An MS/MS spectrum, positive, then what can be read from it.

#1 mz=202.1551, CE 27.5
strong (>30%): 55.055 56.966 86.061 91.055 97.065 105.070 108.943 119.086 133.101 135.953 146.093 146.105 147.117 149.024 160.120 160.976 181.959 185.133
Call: Tentative composition C9H20N3O2+.

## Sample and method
Species named by the depositors: Adiantum capillus-veneris
Acquired on: Q Exactive
Project: Reference metabolome of Adiantum capillus-veneris, several tissues, redundant spectra removed
